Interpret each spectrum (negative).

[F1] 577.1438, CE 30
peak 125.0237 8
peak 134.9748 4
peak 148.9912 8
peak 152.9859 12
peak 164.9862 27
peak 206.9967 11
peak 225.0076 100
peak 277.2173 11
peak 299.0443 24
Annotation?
Formula candidates: C24H33O12S2- (100% of fragment height). If right, neutral C24H34O12S2, [M-H]-. Under C24H33O12S2-: main product ions: 299.0443 C9H15O9S-, 277.2173 C18H29O2-, 225.0076 C6H9O7S-, 206.9967 C6H7O6S-, 164.9862 C4H5O5S-, 152.9859 C3H5O5S-, 148.9912 C4H5O4S-, 134.9748 C3H3O4S-, 125.0237 C6H5O3-. The spectrum may be mixed. Eluted at 6.9 min.

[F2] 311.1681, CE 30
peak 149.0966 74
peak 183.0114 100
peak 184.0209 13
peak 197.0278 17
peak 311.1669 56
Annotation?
Tentative composition C17H27O3S-. Class: Benzene and substituted derivatives. Confidence 0.64. Eluted at 7.0 min.
Peak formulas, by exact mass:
311.1669 C17H27O3S- (precursor)
197.0278 C9H9O3S-
183.0114 C8H7O3S-
149.0966 C10H13O-

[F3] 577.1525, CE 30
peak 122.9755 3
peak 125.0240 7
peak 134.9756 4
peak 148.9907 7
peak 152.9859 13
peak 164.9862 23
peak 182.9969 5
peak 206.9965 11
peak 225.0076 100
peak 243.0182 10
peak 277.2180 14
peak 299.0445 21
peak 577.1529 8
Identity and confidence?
Formula candidates: C31H29O9S- (100% of fragment height). Low-mass fragments fit 125.0240 C6H5O3-. The spectrum may be mixed. Eluted at 6.7 min.

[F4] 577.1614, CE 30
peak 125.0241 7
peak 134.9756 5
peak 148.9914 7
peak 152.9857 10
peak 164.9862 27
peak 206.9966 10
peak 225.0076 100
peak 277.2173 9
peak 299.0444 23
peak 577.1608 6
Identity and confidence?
Formula candidates: C24H33O14S- (100% of fragment height). If right, neutral C24H34O14S, [M-H]-. Under C24H33O14S-: assigned ions: 299.0444 C9H15O9S-, 277.2173 C18H29O2-, 225.0076 C6H9O7S-, 206.9966 C6H7O6S-, 164.9862 C4H5O5S-, 152.9857 C3H5O5S-, 148.9914 C4H5O4S-, 134.9756 C3H3O4S-, 125.0241 C6H5O3-. The spectrum may be mixed. Eluted at 6.9 min.

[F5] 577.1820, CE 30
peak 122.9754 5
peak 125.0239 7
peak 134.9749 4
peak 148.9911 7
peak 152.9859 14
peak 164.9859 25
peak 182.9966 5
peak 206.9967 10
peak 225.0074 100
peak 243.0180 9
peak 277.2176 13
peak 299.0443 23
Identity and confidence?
Formula candidates: C21H37O16S- (100% of fragment height). The spectrum may be mixed. Eluted at 6.8 min.

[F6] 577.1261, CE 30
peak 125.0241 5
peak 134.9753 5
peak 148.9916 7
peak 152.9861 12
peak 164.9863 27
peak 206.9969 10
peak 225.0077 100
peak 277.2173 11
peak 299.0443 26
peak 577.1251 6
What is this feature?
Formula candidates: C23H29O15S- (100% of fragment height). The spectrum may be mixed. Eluted at 7.0 min.

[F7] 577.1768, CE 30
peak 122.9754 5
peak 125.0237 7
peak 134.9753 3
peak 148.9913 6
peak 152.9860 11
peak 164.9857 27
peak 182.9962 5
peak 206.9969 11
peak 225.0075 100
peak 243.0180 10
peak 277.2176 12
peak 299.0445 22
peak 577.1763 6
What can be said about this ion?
Formula candidates: C28H33O11S- (100% of fragment height). If right, neutral C28H34O11S, [M-H]-. Under C28H33O11S-: peaks explained: 299.0445 C9H15O9S-, 243.0180 C6H11O8S-, 225.0075 C6H9O7S-, 206.9969 C6H7O6S-, 182.9962 C4H7O6S-, 164.9857 C4H5O5S-, 152.9860 C3H5O5S-, 148.9913 C4H5O4S-, 125.0237 C6H5O3-, 122.9754 C2H3O4S-. The spectrum may be mixed. Eluted at 6.8 min.

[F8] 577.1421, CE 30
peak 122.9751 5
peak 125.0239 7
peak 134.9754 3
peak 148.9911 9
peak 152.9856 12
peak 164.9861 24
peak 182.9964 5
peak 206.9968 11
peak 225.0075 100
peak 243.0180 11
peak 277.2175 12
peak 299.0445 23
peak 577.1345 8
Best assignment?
Formula candidates: C27H29O12S- (100% of fragment height); C24H33O12S2- (100% of fragment height). The spectrum may be mixed. Eluted at 6.7 min.

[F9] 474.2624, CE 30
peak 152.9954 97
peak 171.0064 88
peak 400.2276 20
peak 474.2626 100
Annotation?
Tentative composition C23H41NO7P-. Class: Glycerophospholipids. Confidence 0.78. Eluted at 6.9 min.
Peak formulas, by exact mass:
474.2626 C23H41NO7P- (precursor)
171.0064 C3H8O6P-
152.9954 C3H6O5P-

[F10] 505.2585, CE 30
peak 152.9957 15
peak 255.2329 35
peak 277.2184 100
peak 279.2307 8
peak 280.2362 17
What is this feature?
Ion formula C22H43NaO9P-; adduct and structure open. Another ion of the same compound would help confirm this. The spectrum may be mixed. Eluted at 7.1 min.

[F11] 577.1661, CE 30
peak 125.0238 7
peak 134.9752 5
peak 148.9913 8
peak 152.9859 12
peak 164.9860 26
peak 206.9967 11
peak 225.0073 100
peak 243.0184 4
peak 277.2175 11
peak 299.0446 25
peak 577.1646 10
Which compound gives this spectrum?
Formula candidates: C30H29N2O8S- (100% of fragment height); C19H34N2O16P- (95% of fragment height). The spectrum may be mixed. Eluted at 6.9 min.

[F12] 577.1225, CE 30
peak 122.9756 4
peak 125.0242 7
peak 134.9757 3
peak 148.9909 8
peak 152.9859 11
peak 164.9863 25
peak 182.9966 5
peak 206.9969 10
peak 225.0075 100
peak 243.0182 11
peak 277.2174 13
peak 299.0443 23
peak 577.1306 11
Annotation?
Formula candidates: C23H29O15S- (100% of fragment height). Low-mass fragments fit 125.0242 C6H5O3-. The spectrum may be mixed. Eluted at 6.7 min.

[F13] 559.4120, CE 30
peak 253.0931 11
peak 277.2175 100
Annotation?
Reads as multiply charged ion. Another ion of the same compound would help confirm this. Confidence 0.90. The spectrum may be mixed. Eluted at 6.6 min.

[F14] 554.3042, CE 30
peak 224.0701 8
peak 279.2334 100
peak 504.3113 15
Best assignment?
Tentatively the lipid LPC 18:2 (C26H50NO7P, [M+Cl]-). Confidence 0.70. Eluted at 7.1 min.
Peak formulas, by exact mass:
279.2334 C18H31O2-
224.0701 C8H15ClNO4-

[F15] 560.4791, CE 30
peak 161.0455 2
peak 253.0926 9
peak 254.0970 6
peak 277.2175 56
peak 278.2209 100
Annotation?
Reads as multiply charged ion. Another ion of the same compound would help confirm this. Confidence 0.90. The spectrum may be mixed. Eluted at 6.5 min.

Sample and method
Species: Ipomoea batatas
Acquired on: Shimadzu LCMS-9030
Study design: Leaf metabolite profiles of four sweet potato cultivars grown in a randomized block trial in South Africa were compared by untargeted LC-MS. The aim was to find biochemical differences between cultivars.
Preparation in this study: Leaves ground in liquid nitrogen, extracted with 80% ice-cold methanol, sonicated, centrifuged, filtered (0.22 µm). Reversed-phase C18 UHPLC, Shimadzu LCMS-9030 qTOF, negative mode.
This injection: strain: Blesbok; material: leaves; extract: 80% methanol; method: reversed-phase C18, negative mode, Shimadzu LCMS-9030 qTOF
Dataset: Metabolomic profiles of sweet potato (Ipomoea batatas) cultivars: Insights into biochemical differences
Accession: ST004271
